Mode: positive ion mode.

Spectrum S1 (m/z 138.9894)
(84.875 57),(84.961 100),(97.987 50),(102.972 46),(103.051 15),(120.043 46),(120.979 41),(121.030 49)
Reads as inorganic or metal-containing ion. tR 2.7 min.

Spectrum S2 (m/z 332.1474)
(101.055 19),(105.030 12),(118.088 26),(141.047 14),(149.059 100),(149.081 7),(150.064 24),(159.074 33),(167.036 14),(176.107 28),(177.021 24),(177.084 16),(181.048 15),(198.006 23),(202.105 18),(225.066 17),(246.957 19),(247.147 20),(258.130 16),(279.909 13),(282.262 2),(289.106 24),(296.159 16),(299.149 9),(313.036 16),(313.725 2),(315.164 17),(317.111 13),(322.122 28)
Best ion formula, uncertain: C18H22NO5+. A better scan would help confirm this. Much of the strong signal is not assigned to this ion. tR 2.6 min.

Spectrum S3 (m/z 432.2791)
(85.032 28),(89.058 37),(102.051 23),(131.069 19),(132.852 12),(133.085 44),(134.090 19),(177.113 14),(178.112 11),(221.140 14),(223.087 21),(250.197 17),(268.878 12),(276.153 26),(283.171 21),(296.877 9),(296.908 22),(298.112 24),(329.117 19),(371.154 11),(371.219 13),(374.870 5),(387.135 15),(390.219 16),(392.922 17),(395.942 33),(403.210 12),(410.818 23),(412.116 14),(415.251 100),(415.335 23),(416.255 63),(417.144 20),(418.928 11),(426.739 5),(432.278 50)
Best ion formula, uncertain: C18H42NO10+. This ion alone may not settle the call. Much of the strong signal is not assigned to this ion. tR 2.6 min.

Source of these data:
Organism: Homo sapiens
Acquired on: maXis
Study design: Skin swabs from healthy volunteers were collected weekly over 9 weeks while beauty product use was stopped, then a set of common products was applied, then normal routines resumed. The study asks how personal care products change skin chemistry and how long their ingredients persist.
Run details: method: C18 positive ESI, maXis Q-TOF; time: week 9; treatment: personal products resumed; material: skin swab, Armpit; clinical group: healthy
Project: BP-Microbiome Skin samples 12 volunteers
